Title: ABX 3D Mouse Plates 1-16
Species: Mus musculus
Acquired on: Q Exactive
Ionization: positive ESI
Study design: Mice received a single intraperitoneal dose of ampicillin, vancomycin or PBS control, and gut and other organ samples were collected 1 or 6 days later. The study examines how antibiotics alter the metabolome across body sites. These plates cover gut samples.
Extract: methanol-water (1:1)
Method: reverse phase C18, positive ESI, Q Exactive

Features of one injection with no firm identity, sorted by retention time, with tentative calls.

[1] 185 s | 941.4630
69.8890 35
70.0656 999 C4H8N+
71.9320 39
72.0811 64 C4H10N+
84.0443 37
84.0812 66 C5H10N+
85.8666 44
86.0967 209 C5H12N+
104.0526 49
125.0510 51
129.1022 73 C6H13N2O+
136.0763 306 C8H10NO+
173.1292 58 C8H17N2O2+
181.0972 58 C9H13N2O2+
183.1501 627 C10H19N2O+
190.0162 46
211.1443 353 C11H19N2O2+
228.8101 52
229.1546 72 C11H21N2O3+
242.1147 50
332.1672 51
788.5602 51
826.7554 52
ID: Likely formula C45H64N8O14 ([M+H]+, ion C45H65N8O14+).

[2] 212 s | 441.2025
60.0449 64 C2H6NO+
70.0656 522 C4H8N+
72.0812 248 C4H10N+
74.0604 81 C3H8NO+
84.0445 83 C4H6NO+
84.0810 230 C5H10N+
86.0966 999 C5H12N+
87.1000 36
88.0395 28
110.0714 225
120.0810 113 C8H10N+
129.1024 207 C6H13N2O+
130.0866 29
131.0812 29
136.0757 33
141.1027 28
143.1182 35
145.0285 147 C9H5O2+
145.0975 35
155.0812 110 C7H11N2O2+
177.0549 629 C10H9O3+ feruloyl acylium
178.0582 27
201.1235 264 C9H17N2O3+
226.1192 77
229.1187 29
260.1950 24
265.1554 202 C14H21N2O3+ (*NCCCCNC(=O)C=Cc1ccc(O)c(OC)c1)
266.1582 25
ID: [M+H]+ of C24H28N2O6, probably Diferuloyl putrescine, COc1cc(C=CC(=O)NCCCCNC(=O)C=Cc2ccc(O)c(OC)c2)ccc1O. A better scan would help confirm this.
Chance of each structure for C24H28N2O6 [M+H]+: Diferuloyl putrescine, COc1cc(C=CC(=O)NCCCCNC(=O)C=Cc2ccc(O)c(OC)c2)ccc1O 0.87 | not listed 0.13

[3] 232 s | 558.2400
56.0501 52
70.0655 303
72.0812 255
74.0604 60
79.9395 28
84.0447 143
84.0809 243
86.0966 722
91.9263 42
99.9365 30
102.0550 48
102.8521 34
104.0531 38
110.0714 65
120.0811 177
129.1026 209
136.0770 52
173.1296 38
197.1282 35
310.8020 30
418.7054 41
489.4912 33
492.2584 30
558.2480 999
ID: Small ions: 129.1026 C6H13N2O+, 120.0811 C8H10N+, 110.0714 C5H8N3+, 102.0550 C4H8NO2+, 86.0966 C5H12N+, 84.0809 C5H10N+, 84.0447 C4H6NO+, 74.0604 C3H8NO+, 72.0812 C4H10N+, 70.0655 C4H8N+, 56.0501 C3H6N+. No formula scored well. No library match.

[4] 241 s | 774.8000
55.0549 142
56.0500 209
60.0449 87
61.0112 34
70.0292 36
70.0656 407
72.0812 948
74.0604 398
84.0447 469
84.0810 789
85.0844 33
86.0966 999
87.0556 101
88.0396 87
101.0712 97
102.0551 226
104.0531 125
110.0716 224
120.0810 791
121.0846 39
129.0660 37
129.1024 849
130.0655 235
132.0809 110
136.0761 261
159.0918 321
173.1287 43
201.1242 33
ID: Small ions: 159.0918 C10H11N2+, 136.0761 C8H10NO+, 132.0809 C9H10N+, 130.0655 C9H8N+, 129.1024 C6H13N2O+, 120.0810 C8H10N+, 110.0716 C5H8N3+, 102.0551 C4H8NO2+, 101.0712 C4H9N2O+, 88.0396 C3H6NO2+, 87.0556 C3H7N2O+, 86.0966 C5H12N+, 84.0810 C5H10N+, 84.0447 C4H6NO+, 74.0604 C3H8NO+, 72.0812 C4H10N+, 70.0656 C4H8N+, 60.0449 C2H6NO+, 56.0500 C3H6N+, 55.0549 C4H7+. No formula scored well. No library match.

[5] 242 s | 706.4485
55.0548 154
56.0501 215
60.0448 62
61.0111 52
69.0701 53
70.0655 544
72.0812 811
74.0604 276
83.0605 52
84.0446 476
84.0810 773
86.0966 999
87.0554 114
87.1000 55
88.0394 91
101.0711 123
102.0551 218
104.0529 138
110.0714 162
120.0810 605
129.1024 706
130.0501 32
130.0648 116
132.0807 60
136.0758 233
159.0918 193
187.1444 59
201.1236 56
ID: Small ions: 159.0918 C10H11N2+, 136.0758 C8H10NO+, 132.0807 C9H10N+, 130.0648 C9H8N+, 129.1024 C6H13N2O+, 120.0810 C8H10N+, 110.0714 C5H8N3+, 102.0551 C4H8NO2+, 101.0711 C4H9N2O+, 88.0394 C3H6NO2+, 87.0554 C3H7N2O+, 86.0966 C5H12N+, 84.0810 C5H10N+, 84.0446 C4H6NO+, 83.0605 C4H7N2+, 74.0604 C3H8NO+, 72.0812 C4H10N+, 70.0655 C4H8N+, 69.0701 C5H9+, 60.0448 C2H6NO+, 56.0501 C3H6N+, 55.0548 C4H7+. No formula scored well. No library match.

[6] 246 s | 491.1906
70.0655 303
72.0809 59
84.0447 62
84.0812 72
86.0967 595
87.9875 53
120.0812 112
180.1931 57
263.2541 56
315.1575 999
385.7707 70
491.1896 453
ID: Neutral losses: C6H8O6 to 315.1575. Small ions: 120.0812 C8H10N+, 86.0967 C5H12N+, 84.0812 C5H10N+, 84.0447 C4H6NO+, 72.0809 C4H10N+, 70.0655 C4H8N+. Ranked ion formulas (unconfirmed): C24H28N4NaO6+ (78% of fragment height). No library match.

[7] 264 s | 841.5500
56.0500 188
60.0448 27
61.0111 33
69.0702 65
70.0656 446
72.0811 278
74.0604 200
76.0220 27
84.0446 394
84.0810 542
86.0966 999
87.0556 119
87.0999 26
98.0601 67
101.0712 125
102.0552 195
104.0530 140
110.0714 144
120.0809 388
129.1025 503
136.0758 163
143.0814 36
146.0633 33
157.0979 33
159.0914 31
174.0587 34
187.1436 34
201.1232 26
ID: Small ions: 136.0758 C8H10NO+, 129.1025 C6H13N2O+, 120.0809 C8H10N+, 110.0714 C5H8N3+, 102.0552 C4H8NO2+, 101.0712 C4H9N2O+, 98.0601 C5H8NO+, 87.0556 C3H7N2O+, 86.0966 C5H12N+, 84.0810 C5H10N+, 84.0446 C4H6NO+, 74.0604 C3H8NO+, 72.0811 C4H10N+, 70.0656 C4H8N+, 69.0702 C5H9+, 56.0500 C3H6N+. No formula scored well. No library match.

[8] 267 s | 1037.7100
55.0548 47 C4H7+
56.0501 88 C3H6N+
60.0449 54 C2H6NO+
69.0703 46 C5H9+
70.0655 721 C4H8N+
71.0689 46
72.0812 445 C4H10N+
74.0604 105 C3H8NO+
84.0447 308 C4H6NO+
84.0810 833 C5H10N+
86.0966 999 C5H12N+
87.0998 48
91.0542 46 C7H7+
92.9560 47
101.0713 93 C4H9N2O+
102.0551 94 C4H8NO2+
104.0531 250
110.0717 240 C5H8N3+
120.0813 317 C8H10N+
126.0557 46 C6H8NO2+
129.1024 676 C6H13N2O+
130.0658 54 C9H8N+
136.0757 104 C8H10NO+
149.0743 66
165.0793 52
187.1444 76 C9H19N2O2+
280.7926 48
617.4709 51
ID: Best ion formula, uncertain: C50H93N12O11+.
Chance of each structure for C50H92N12O11 [M+H]+: CCC(C)C(NC(=O)C(CCCCN)NC(=O)C(CC(C)C)NC(=O)C(CC(C)C)NC(=O)C(NC(=O)C1CCCN1C(=O)C(CC(N)=O)NC(=O)C(N)CCCCN)C(C)C)C(=O)NC(CC(C)C)C(=O)O 0.35 | not listed 0.65

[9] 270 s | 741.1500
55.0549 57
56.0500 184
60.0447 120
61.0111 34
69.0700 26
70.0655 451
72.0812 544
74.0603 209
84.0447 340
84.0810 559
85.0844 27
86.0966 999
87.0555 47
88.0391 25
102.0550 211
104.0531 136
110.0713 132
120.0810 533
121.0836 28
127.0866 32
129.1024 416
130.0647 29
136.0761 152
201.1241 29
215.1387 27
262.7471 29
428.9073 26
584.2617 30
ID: Small ions: 136.0761 C8H10NO+, 129.1024 C6H13N2O+, 120.0810 C8H10N+, 110.0713 C5H8N3+, 102.0550 C4H8NO2+, 86.0966 C5H12N+, 84.0810 C5H10N+, 84.0447 C4H6NO+, 74.0603 C3H8NO+, 72.0812 C4H10N+, 70.0655 C4H8N+, 60.0447 C2H6NO+, 56.0500 C3H6N+, 55.0549 C4H7+. No formula scored well. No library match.

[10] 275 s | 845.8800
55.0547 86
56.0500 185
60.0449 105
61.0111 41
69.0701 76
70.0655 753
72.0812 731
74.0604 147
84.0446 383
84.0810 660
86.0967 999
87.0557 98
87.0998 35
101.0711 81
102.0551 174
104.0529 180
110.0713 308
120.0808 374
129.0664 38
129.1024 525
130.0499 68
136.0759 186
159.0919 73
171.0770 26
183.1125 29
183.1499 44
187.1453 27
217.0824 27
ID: Small ions: 159.0919 C10H11N2+, 136.0759 C8H10NO+, 130.0499 C5H8NO3+, 129.1024 C6H13N2O+, 120.0808 C8H10N+, 110.0713 C5H8N3+, 102.0551 C4H8NO2+, 101.0711 C4H9N2O+, 87.0557 C3H7N2O+, 86.0967 C5H12N+, 84.0810 C5H10N+, 84.0446 C4H6NO+, 74.0604 C3H8NO+, 72.0812 C4H10N+, 70.0655 C4H8N+, 69.0701 C5H9+, 60.0449 C2H6NO+, 56.0500 C3H6N+, 55.0547 C4H7+. No formula scored well. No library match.

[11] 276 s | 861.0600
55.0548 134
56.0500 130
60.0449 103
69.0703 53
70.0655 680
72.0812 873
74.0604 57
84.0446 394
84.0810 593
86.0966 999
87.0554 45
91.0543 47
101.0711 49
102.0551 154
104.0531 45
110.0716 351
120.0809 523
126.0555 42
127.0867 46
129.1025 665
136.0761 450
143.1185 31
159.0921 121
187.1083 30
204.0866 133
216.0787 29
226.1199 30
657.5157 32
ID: Small ions: 159.0921 C10H11N2+, 136.0761 C8H10NO+, 129.1025 C6H13N2O+, 120.0809 C8H10N+, 110.0716 C5H8N3+, 102.0551 C4H8NO2+, 86.0966 C5H12N+, 84.0810 C5H10N+, 84.0446 C4H6NO+, 74.0604 C3H8NO+, 72.0812 C4H10N+, 70.0655 C4H8N+, 69.0703 C5H9+, 60.0449 C2H6NO+, 56.0500 C3H6N+, 55.0548 C4H7+. No formula scored well. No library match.

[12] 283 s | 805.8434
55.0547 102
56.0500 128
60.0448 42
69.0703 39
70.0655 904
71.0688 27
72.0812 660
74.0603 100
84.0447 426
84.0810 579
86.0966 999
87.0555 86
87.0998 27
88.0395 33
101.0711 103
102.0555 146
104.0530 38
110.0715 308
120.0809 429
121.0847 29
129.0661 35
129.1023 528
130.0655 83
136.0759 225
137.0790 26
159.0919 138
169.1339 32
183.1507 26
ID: Small ions: 159.0919 C10H11N2+, 136.0759 C8H10NO+, 130.0655 C9H8N+, 129.1023 C6H13N2O+, 120.0809 C8H10N+, 110.0715 C5H8N3+, 102.0555 C4H8NO2+, 101.0711 C4H9N2O+, 87.0555 C3H7N2O+, 86.0966 C5H12N+, 84.0810 C5H10N+, 84.0447 C4H6NO+, 74.0603 C3H8NO+, 72.0812 C4H10N+, 70.0655 C4H8N+, 56.0500 C3H6N+, 55.0547 C4H7+. No formula scored well. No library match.

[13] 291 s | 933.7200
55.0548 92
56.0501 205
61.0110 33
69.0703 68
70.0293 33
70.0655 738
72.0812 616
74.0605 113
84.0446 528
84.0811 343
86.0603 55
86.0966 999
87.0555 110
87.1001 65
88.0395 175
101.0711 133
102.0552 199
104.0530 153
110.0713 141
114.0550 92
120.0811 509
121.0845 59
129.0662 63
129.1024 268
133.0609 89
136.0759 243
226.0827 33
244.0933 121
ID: Small ions: 136.0759 C8H10NO+, 129.1024 C6H13N2O+, 129.0662 C5H9N2O2+, 120.0811 C8H10N+, 114.0550 C5H8NO2+, 110.0713 C5H8N3+, 102.0552 C4H8NO2+, 101.0711 C4H9N2O+, 88.0395 C3H6NO2+, 87.0555 C3H7N2O+, 86.0966 C5H12N+, 86.0603 C4H8NO+, 84.0811 C5H10N+, 84.0446 C4H6NO+, 74.0605 C3H8NO+, 72.0812 C4H10N+, 70.0655 C4H8N+, 69.0703 C5H9+, 56.0501 C3H6N+, 55.0548 C4H7+. No formula scored well. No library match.

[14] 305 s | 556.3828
60.0561 83
70.0656 406 C4H8N+
86.0966 185 C5H12N+
87.0556 285 C3H7N2O+
88.0396 41 C3H6NO2+
104.1072 41 C5H14NO+
111.9697 39
112.0875 150 C5H10N3+
115.0872 46 C5H11N2O+
116.0704 47 C5H10NO2+
140.0820 45 C6H10N3O+
157.0728 73 C5H9N4O2+
158.0926 139 C6H12N3O2+
175.1196 350 C6H15N4O2+
211.2064 70 C14H27O+
213.0879 45
240.2329 60 C15H30NO+
255.1093 177 C10H15N4O4+
268.2263 63
272.1375 78
465.1335 41
556.3837 999 C26H50N7O6+ precursor
ID: Likely formula C26H49N7O6 ([M+H]+, ion C26H50N7O6+).
Chance of each structure for C26H49N7O6 [M+H]+: CCCCCCCCCCCCCC(=O)NCC(=O)NC(CC(N)=O)C(=O)NC(CCCNC(=N)N)C(=O)O (in silico) 0.11 | not listed 0.89

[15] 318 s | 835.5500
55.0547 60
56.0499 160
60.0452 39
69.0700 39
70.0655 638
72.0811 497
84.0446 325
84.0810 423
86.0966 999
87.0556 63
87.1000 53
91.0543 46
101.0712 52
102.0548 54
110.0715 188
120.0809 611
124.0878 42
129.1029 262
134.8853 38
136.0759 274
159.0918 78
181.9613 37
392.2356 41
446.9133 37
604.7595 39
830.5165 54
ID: Small ions: 159.0918 C10H11N2+, 136.0759 C8H10NO+, 129.1029 C6H13N2O+, 120.0809 C8H10N+, 110.0715 C5H8N3+, 102.0548 C4H8NO2+, 101.0712 C4H9N2O+, 87.0556 C3H7N2O+, 86.0966 C5H12N+, 84.0810 C5H10N+, 84.0446 C4H6NO+, 72.0811 C4H10N+, 70.0655 C4H8N+, 56.0499 C3H6N+, 55.0547 C4H7+. No formula scored well. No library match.

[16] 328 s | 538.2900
86.0967 518 C5H12N+
104.1071 999 C5H14NO+
146.9821 97 C2H5NaO4P+
184.0732 141
198.1084 57
217.8360 59
479.2197 247 C23H37NaO7P+ (loss of C3H9N)
ID: Likely formula C26H46NO7P ([M+Na]+, ion C26H46NNaO7P+).

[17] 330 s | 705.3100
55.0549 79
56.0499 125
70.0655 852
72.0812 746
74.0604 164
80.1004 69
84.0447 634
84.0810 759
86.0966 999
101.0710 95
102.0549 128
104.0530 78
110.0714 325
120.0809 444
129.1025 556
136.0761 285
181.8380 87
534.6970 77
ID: Small ions: 136.0761 C8H10NO+, 129.1025 C6H13N2O+, 120.0809 C8H10N+, 110.0714 C5H8N3+, 102.0549 C4H8NO2+, 101.0710 C4H9N2O+, 86.0966 C5H12N+, 84.0810 C5H10N+, 84.0447 C4H6NO+, 74.0604 C3H8NO+, 72.0812 C4H10N+, 70.0655 C4H8N+, 56.0499 C3H6N+, 55.0549 C4H7+. No formula scored well. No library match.

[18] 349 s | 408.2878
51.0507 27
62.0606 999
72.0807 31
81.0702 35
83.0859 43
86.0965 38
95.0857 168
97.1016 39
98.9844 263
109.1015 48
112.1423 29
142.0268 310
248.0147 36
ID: Small ions: 95.0857 C7H11+, 62.0606 C2H8NO+. Ranked ion formulas (unconfirmed): C20H43NO5P+ (87% of fragment height). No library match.

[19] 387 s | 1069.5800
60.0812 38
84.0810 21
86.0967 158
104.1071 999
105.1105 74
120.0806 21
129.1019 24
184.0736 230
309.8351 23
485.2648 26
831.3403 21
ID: Small ions: 104.1071 C5H14NO+, 86.0967 C5H12N+. No formula scored well. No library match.
